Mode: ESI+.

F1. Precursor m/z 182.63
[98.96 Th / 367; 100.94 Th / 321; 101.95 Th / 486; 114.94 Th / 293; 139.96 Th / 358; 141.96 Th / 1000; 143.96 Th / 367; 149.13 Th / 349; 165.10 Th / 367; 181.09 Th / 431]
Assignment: Reads as inorganic or metal-containing ion. Retention time: 26 s.

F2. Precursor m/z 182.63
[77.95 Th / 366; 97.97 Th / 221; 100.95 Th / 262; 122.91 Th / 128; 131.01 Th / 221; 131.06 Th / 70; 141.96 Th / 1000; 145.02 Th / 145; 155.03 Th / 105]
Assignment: Reads as inorganic or metal-containing ion. Retention time: 127 s.

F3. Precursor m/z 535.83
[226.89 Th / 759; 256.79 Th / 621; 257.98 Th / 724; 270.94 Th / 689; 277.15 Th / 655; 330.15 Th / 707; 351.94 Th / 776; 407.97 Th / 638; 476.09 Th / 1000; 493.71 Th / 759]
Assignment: Reads as inorganic or metal-containing ion. Retention time: 213 s.

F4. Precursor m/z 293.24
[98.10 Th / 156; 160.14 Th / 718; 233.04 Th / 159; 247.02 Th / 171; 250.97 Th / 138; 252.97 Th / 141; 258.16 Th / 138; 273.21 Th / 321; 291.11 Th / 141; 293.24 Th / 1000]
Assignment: Best ion formula, uncertain: C14H33N2O4+. Retention time: 247 s.

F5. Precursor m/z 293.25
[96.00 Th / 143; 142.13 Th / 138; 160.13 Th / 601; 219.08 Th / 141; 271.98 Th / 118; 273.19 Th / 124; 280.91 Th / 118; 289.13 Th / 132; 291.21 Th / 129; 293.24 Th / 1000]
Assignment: [M+H]+ of C14H32N2O4, probably Edetol, CC(O)CN(CCN(CC(C)O)CC(C)O)CC(C)O. Retention time: 380 s.

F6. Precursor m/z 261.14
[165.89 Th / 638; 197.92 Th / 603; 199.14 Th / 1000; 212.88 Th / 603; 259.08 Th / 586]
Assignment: Likely formula C15H20N2S ([M+H]+, ion C15H21N2S+). Retention time: 488 s.

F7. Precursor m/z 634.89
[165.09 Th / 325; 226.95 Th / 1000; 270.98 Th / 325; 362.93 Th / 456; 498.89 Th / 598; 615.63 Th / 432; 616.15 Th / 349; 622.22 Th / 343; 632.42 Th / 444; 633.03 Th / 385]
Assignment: Reads as inorganic or metal-containing ion. Retention time: 522 s.

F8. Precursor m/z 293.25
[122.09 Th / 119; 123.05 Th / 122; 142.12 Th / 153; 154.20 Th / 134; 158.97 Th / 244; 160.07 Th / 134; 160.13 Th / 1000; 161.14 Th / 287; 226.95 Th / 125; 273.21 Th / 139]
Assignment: [M+H]+ of C14H32N2O4; a weak lead is Edetol, CC(O)CN(CCN(CC(C)O)CC(C)O)CC(C)O or something close to it. Retention time: 538 s.

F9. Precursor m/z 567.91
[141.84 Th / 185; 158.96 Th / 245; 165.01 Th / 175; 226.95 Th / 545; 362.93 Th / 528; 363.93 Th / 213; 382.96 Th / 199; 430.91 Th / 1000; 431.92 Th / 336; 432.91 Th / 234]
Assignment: Reads as inorganic or metal-containing ion. Retention time: 551 s.

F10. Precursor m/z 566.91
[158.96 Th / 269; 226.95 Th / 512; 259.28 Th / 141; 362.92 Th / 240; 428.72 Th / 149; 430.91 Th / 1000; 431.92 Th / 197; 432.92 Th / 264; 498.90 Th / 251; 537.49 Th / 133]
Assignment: Reads as inorganic or metal-containing ion. Retention time: 559 s.

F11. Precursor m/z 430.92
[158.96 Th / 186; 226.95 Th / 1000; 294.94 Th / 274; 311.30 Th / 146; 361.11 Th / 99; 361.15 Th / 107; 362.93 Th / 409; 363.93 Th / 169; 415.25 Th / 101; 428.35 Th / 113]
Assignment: Reads as inorganic or metal-containing ion. Retention time: 560 s.

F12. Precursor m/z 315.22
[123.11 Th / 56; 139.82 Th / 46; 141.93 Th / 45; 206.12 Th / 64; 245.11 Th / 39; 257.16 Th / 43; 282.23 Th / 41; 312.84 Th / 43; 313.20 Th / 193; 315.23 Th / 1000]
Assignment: Best ion formula, uncertain: C14H32N2NaO4+. This ion alone may not settle the call. Retention time: 588 s.

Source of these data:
Species: Homo sapiens
MS platform: maXis
Sample: extract: ethanol-water (1:1); clinical group: healthy; method: electrospray ionization (positive), C18 reverse phase, maXis Impact; material: skin swab
Data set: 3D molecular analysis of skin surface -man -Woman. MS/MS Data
